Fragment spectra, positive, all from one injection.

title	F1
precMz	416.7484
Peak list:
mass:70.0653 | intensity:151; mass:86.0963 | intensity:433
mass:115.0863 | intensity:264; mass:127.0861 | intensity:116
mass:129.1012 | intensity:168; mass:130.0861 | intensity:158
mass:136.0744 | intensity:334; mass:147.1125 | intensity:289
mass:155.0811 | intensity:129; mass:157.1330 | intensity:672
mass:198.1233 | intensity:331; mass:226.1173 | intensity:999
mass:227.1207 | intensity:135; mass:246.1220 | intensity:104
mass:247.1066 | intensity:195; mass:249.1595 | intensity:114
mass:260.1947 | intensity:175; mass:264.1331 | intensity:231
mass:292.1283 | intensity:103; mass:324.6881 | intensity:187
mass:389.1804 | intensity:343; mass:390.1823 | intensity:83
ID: Low-mass fragments fit 147.1125 C6H15N2O2+, 115.0863 C5H11N2O+, 86.0963 C5H12N+, 70.0653 C4H8N+. Commonly read as 86.0963 (leucine or isoleucine immonium), 70.0653 (proline immonium), though other structures fit. tR 214 s.

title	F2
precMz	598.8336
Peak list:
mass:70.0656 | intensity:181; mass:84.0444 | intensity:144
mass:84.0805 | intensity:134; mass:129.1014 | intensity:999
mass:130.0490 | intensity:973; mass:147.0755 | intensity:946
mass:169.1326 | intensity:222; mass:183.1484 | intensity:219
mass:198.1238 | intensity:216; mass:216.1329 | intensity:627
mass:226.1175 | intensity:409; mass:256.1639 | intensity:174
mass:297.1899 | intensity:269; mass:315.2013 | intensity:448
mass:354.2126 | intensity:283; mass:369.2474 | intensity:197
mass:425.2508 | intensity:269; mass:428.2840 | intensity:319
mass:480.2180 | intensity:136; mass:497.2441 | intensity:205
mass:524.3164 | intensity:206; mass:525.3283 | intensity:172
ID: Low-mass fragments fit 147.0755 C5H11N2O3+, 130.0490 C5H8NO3+, 84.0805 C5H10N+, 84.0444 C4H6NO+, 70.0656 C4H8N+. Commonly read as 70.0656 (proline immonium), though other structures fit. tR 227 s.

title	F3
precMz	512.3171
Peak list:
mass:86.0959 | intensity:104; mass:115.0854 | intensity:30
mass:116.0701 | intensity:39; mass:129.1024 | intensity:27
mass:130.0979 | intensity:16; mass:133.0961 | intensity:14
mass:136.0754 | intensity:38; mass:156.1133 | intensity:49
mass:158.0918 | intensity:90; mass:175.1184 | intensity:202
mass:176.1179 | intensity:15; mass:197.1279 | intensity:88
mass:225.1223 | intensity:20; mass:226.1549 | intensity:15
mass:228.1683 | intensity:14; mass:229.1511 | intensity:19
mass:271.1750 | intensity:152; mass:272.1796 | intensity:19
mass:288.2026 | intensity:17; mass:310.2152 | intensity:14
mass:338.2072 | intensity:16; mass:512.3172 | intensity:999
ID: C23H42N7O6+; most likely C23H41N7O6 as [M+H]+. No structure assigned. tR 216 s.
Peaks: 86.0959 C5H12N+; 116.0701 C5H10NO2+; 129.1024 C6H13N2O+; 130.0979 C5H12N3O+; 133.0961 C5H13N2O2+; 136.0754 C8H10NO+; 156.1133 C7H14N3O+; 158.0918 C6H12N3O2+; 175.1184 C6H15N4O2+; 176.1179 C10H14N3+; 197.1279 C10H17N2O2+; 225.1223 C11H17N2O3+; 226.1549 C11H20N3O2+; 271.1750 C12H23N4O3+; 288.2026 C12H26N5O3+; 338.2072 C17H28N3O4+; 512.3172 C23H42N7O6+ precursor

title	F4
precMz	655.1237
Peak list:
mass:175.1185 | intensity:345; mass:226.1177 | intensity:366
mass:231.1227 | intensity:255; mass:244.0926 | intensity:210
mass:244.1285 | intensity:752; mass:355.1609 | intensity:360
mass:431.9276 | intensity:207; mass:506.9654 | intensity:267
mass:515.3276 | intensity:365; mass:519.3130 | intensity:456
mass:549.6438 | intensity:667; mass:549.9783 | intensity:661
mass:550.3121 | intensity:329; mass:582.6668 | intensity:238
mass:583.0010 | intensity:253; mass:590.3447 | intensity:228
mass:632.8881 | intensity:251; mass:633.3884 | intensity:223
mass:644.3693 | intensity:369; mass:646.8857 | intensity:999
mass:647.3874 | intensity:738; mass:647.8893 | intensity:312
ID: No annotation. tR 216 s.

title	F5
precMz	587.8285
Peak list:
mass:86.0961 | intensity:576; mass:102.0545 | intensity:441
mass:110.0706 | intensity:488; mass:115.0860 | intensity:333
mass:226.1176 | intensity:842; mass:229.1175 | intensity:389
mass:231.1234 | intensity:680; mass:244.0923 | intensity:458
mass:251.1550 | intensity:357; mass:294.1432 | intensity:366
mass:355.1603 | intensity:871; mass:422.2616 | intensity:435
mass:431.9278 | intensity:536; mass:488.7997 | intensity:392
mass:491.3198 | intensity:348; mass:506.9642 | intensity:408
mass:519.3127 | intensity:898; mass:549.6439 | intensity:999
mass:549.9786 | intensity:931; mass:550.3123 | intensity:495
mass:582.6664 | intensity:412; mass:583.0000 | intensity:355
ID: Low-mass fragments fit 115.0860 C5H11N2O+, 110.0706 C5H8N3+, 102.0545 C4H8NO2+, 86.0961 C5H12N+. Commonly read as 110.0706 (histidine immonium), 86.0961 (leucine or isoleucine immonium), though other structures fit. tR 214 s.

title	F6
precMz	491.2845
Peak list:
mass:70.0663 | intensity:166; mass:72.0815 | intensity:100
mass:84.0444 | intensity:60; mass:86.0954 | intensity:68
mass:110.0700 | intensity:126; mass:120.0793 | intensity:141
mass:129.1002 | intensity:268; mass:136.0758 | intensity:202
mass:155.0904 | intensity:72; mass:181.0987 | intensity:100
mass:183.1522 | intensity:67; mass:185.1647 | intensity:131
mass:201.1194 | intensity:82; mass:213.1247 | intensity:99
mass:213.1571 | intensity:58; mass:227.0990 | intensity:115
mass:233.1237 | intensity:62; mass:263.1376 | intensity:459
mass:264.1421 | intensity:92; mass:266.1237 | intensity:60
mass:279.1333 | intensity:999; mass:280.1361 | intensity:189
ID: Ion formula probably C25H39N4O6+. tR 213 s.
Peaks: 72.0815 C4H10N+; 84.0444 C4H6NO+; 86.0954 C5H12N+; 136.0758 C8H10NO+; 185.1647 C10H21N2O+; 227.0990 C5H15N4O6+; 233.1237 C8H17N4O4+; 263.1376 C14H19N2O3+; 279.1333 C14H19N2O4+

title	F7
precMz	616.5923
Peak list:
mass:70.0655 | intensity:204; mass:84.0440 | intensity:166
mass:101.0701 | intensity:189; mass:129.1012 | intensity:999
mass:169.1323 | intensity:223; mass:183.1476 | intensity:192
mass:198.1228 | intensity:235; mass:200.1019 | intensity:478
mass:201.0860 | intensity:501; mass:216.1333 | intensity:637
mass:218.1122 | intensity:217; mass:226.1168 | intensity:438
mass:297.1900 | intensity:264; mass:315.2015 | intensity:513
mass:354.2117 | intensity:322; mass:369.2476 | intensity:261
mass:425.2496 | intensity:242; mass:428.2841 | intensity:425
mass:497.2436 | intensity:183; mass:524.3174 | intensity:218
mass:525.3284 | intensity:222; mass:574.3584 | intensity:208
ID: Low-mass fragments fit 101.0701 C4H9N2O+, 84.0440 C4H6NO+, 70.0655 C4H8N+. Commonly read as 84.0440 (glutamate or glutamine fragment), 70.0655 (proline immonium), though other structures fit. tR 229 s.

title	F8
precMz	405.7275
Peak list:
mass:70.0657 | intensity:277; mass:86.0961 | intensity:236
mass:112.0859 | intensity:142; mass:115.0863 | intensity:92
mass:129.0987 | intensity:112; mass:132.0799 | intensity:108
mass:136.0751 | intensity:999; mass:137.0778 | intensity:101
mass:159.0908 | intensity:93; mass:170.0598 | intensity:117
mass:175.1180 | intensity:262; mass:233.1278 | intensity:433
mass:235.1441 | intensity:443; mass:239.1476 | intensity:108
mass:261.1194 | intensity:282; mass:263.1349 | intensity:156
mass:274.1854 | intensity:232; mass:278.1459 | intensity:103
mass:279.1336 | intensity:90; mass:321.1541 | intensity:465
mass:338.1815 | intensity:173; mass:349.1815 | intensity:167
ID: Low-mass fragments fit 159.0908 C10H11N2+, 132.0799 C9H10N+, 115.0863 C5H11N2O+, 112.0859 C5H10N3+, 86.0961 C5H12N+, 70.0657 C4H8N+. Commonly read as 86.0961 (leucine or isoleucine immonium), 70.0657 (proline immonium), though other structures fit. tR 220 s.

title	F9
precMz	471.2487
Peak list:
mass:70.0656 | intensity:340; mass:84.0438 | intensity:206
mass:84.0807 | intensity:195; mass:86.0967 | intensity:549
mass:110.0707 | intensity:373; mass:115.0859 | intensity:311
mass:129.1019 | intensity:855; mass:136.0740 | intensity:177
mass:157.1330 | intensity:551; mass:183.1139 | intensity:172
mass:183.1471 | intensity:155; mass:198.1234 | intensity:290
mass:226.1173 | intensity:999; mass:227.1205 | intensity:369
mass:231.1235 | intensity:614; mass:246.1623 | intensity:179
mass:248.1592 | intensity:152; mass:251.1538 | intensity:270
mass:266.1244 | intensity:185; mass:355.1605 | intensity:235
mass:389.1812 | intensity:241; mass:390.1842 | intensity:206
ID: Low-mass fragments fit 115.0859 C5H11N2O+, 110.0707 C5H8N3+, 86.0967 C5H12N+, 84.0807 C5H10N+, 84.0438 C4H6NO+, 70.0656 C4H8N+. Commonly read as 110.0707 (histidine immonium), 86.0967 (leucine or isoleucine immonium), 84.0807 (lysine or pipecolate immonium), though other structures fit. tR 220 s.

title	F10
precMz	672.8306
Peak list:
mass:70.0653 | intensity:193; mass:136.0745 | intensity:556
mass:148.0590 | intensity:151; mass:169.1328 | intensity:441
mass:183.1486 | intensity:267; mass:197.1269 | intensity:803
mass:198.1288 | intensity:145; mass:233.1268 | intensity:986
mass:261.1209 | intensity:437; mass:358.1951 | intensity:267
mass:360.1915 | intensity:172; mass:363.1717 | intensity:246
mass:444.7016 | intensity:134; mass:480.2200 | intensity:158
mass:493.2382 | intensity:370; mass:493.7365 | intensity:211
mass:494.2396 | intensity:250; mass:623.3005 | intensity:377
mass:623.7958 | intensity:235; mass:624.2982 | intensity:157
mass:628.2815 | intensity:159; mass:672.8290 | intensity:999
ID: Low-mass fragments fit 70.0653 C4H8N+. Commonly read as 70.0653 (proline immonium), though other structures fit. tR 221 s.

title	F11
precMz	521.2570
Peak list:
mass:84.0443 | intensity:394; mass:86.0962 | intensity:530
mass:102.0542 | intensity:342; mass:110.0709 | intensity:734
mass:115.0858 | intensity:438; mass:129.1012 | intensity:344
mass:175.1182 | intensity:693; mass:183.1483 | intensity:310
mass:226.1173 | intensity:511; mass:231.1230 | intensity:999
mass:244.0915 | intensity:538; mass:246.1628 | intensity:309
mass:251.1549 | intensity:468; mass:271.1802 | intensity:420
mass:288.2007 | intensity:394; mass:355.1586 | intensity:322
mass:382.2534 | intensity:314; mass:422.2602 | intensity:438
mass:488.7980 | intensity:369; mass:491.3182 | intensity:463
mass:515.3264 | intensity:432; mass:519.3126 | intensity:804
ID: Low-mass fragments fit 115.0858 C5H11N2O+, 110.0709 C5H8N3+, 102.0542 C4H8NO2+, 86.0962 C5H12N+, 84.0443 C4H6NO+. Commonly read as 110.0709 (histidine immonium), 86.0962 (leucine or isoleucine immonium), 84.0443 (glutamate or glutamine fragment), though other structures fit. tR 223 s.

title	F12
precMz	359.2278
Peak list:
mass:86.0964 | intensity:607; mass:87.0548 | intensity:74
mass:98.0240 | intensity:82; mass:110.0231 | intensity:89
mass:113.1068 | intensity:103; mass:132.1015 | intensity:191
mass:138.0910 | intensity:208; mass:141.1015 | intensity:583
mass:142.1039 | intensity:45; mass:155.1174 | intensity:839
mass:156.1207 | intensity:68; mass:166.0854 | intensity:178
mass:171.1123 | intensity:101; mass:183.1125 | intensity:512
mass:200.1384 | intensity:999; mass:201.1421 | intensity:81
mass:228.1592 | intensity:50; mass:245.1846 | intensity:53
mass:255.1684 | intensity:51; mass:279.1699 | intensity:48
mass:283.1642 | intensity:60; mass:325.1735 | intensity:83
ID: C16H31N4O5+; most likely C16H30N4O5 as [M+H]+. No structure assigned. tR 212 s.
Peaks: 86.0964 C5H12N+; 87.0548 C3H7N2O+; 98.0240 C4H4NO2+; 110.0231 C5H4NO2+; 113.1068 C6H13N2+; 132.1015 C6H14NO2+; 138.0910 C8H12NO+; 141.1015 C7H13N2O+; 155.1174 C8H15N2O+; 166.0854 C9H12NO2+; 171.1123 C8H15N2O2+; 183.1125 C9H15N2O2+; 200.1384 C9H18N3O2+; 228.1592 C12H22NO3+; 245.1846 C12H25N2O3+; 255.1684 C13H23N2O3+; 279.1699 C15H23N2O3+ (CH8N2O2 lost); 283.1642 C14H23N2O4+ (C2H8N2O lost)
Chance of each structure for C16H30N4O5 [M+H]+: 0.30 Asn-Leu-Leu, CC(C)CC(NC(=O)C(CC(C)C)NC(=O)C(N)CC(N)=O)C(=O)O; 0.70 other

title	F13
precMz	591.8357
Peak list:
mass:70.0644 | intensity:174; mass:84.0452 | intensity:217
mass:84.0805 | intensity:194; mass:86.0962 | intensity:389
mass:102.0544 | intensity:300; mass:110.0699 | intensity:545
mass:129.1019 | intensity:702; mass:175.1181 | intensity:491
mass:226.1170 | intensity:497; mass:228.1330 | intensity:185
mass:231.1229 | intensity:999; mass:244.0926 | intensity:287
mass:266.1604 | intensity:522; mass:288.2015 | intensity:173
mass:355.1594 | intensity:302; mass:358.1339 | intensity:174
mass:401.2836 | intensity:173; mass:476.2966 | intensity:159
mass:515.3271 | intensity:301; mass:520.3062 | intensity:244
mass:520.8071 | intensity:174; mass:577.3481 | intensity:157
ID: Low-mass fragments fit 102.0544 C4H8NO2+, 86.0962 C5H12N+, 84.0805 C5H10N+, 84.0452 C4H6NO+, 70.0644 C4H8N+. Commonly read as 86.0962 (leucine or isoleucine immonium), 84.0805 (lysine or pipecolate immonium), 84.0452 (glutamate or glutamine fragment), though other structures fit. tR 226 s.

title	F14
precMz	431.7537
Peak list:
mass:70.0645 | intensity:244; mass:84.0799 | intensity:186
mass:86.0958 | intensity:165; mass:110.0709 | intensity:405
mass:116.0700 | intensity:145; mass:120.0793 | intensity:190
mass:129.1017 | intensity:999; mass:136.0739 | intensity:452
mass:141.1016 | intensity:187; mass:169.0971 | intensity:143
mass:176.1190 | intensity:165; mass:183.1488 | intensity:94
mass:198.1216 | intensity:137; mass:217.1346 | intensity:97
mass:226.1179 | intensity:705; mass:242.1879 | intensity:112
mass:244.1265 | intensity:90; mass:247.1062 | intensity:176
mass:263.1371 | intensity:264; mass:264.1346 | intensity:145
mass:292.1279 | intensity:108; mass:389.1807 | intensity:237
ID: Low-mass fragments fit 116.0700 C5H10NO2+, 110.0709 C5H8N3+, 86.0958 C5H12N+, 84.0799 C5H10N+, 70.0645 C4H8N+. Commonly read as 110.0709 (histidine immonium), 86.0958 (leucine or isoleucine immonium), 84.0799 (lysine or pipecolate immonium), though other structures fit. tR 215 s.

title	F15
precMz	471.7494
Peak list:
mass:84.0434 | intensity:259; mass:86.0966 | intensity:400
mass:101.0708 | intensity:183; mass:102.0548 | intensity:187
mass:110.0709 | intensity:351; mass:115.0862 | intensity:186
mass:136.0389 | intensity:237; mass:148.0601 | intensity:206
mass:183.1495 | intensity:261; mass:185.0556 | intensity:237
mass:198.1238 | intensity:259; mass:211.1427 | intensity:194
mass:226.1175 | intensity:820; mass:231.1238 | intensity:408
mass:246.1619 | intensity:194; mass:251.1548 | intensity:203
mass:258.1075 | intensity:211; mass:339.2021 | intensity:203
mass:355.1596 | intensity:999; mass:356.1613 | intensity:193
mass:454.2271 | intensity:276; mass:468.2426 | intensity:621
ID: Low-mass fragments fit 115.0862 C5H11N2O+, 102.0548 C4H8NO2+, 101.0708 C4H9N2O+, 86.0966 C5H12N+, 84.0434 C4H6NO+. Commonly read as 86.0966 (leucine or isoleucine immonium), 84.0434 (glutamate or glutamine fragment), though other structures fit. tR 218 s.

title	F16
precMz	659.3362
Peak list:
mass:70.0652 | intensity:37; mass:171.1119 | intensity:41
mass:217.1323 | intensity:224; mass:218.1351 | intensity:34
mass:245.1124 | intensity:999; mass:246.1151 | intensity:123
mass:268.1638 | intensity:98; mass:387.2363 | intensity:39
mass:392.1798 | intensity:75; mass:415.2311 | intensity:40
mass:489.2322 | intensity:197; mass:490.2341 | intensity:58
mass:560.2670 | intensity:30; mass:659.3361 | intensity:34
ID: [M+H]+ of C32H46N6O9; probably CC(NC(=O)C(N)C(C)C)C(=O)N1CCCC1C(=O)NC(Cc1ccccc1)C(=O)N1CCCC1C(=O)NC(CCC(=O)O)C(=O)O or a near isomer. tR 222 s.
Peaks: 171.1119 C8H15N2O2+; 217.1323 C13H17N2O+; 245.1124 C10H17N2O5+; 392.1798 C19H26N3O6+; 659.3361 C32H47N6O9+ precursor
Chance of each structure for C32H46N6O9 [M+H]+: 0.80 CC(NC(=O)C(N)C(C)C)C(=O)N1CCCC1C(=O)NC(Cc1ccccc1)C(=O)N1CCCC1C(=O)NC(CCC(=O)O)C(=O)O; 0.20 other

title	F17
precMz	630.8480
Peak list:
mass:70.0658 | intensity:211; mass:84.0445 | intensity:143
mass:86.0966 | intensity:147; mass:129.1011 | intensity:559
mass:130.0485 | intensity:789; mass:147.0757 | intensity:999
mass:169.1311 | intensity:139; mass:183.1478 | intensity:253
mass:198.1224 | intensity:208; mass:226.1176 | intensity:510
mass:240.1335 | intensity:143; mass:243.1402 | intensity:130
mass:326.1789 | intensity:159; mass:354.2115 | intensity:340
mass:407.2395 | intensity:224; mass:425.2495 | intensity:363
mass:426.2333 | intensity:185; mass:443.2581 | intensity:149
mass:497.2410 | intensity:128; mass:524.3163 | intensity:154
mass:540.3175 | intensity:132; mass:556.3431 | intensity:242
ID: Low-mass fragments fit 147.0757 C5H11N2O3+, 86.0966 C5H12N+, 84.0445 C4H6NO+, 70.0658 C4H8N+. Commonly read as 70.0658 (proline immonium), though other structures fit. tR 228 s.

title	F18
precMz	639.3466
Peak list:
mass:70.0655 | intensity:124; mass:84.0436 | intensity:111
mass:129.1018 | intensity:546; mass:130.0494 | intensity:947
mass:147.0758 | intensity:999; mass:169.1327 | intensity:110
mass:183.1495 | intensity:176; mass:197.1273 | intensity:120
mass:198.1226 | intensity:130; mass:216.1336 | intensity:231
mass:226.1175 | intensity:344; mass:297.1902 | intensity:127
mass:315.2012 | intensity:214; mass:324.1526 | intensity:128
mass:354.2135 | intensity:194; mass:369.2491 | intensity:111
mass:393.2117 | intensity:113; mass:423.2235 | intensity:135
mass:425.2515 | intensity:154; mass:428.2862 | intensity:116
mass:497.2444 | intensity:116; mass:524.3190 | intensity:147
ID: Low-mass fragments fit 147.0758 C5H11N2O3+, 130.0494 C5H8NO3+, 84.0436 C4H6NO+, 70.0655 C4H8N+. tR 226 s.

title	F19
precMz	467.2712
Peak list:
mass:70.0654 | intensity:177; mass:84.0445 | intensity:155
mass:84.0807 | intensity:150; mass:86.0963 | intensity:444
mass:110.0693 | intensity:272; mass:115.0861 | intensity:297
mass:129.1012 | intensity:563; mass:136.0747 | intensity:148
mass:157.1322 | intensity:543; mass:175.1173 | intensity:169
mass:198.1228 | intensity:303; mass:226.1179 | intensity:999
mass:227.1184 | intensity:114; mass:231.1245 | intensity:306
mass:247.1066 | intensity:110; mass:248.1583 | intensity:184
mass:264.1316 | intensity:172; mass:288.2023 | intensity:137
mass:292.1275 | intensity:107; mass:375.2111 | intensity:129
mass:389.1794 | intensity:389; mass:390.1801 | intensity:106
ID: Low-mass fragments fit 115.0861 C5H11N2O+, 86.0963 C5H12N+, 84.0807 C5H10N+, 84.0445 C4H6NO+, 70.0654 C4H8N+. Commonly read as 86.0963 (leucine or isoleucine immonium), 84.0445 (glutamate or glutamine fragment), 70.0654 (proline immonium), though other structures fit. tR 221 s.

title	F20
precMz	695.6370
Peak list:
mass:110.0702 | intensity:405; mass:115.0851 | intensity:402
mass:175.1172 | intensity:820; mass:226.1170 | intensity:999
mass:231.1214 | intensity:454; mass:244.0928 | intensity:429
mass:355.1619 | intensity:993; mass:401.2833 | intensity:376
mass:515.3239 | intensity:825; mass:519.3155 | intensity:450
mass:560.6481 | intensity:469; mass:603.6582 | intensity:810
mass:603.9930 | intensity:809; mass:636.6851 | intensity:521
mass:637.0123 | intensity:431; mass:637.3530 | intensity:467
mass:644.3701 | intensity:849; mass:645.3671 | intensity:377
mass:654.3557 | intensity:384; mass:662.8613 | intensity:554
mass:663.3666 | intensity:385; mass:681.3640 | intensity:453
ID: Low-mass fragments fit 110.0702 C5H8N3+. Commonly read as 110.0702 (histidine immonium), though other structures fit. tR 219 s.

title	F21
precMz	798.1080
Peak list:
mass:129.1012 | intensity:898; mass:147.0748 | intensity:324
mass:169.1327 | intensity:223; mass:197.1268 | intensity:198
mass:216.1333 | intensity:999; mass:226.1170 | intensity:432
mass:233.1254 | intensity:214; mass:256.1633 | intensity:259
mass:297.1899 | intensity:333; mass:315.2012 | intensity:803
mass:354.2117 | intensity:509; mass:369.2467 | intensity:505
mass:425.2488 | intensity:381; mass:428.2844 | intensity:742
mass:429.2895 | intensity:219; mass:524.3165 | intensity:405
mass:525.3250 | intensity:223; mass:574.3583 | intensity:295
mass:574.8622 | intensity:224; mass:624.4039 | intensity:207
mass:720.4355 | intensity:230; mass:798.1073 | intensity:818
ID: No confident match or formula. tR 228 s.

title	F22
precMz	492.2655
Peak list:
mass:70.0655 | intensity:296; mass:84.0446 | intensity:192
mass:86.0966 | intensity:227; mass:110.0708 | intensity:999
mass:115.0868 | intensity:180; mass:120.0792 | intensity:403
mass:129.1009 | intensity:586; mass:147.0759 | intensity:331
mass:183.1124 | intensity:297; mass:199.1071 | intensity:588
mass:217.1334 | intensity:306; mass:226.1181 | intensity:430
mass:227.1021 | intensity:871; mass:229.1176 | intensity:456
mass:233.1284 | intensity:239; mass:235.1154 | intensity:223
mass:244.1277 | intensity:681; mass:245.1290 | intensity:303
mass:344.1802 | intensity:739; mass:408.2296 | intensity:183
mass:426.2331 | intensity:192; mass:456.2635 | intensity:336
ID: Low-mass fragments fit 147.0759 C5H11N2O3+, 115.0868 C5H11N2O+, 110.0708 C5H8N3+, 86.0966 C5H12N+, 84.0446 C4H6NO+, 70.0655 C4H8N+. Commonly read as 110.0708 (histidine immonium), 86.0966 (leucine or isoleucine immonium), 84.0446 (glutamate or glutamine fragment), though other structures fit. tR 226 s.

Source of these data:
Source given for the study: food metagenome
Instrument: maXis
Preparation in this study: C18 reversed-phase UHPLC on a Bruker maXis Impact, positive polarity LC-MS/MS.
Method: maXis Impact C18 RP-UHPLC positive mode
Material: cheese, brie
Setting: food
Project: GFOP CMI workshop test data
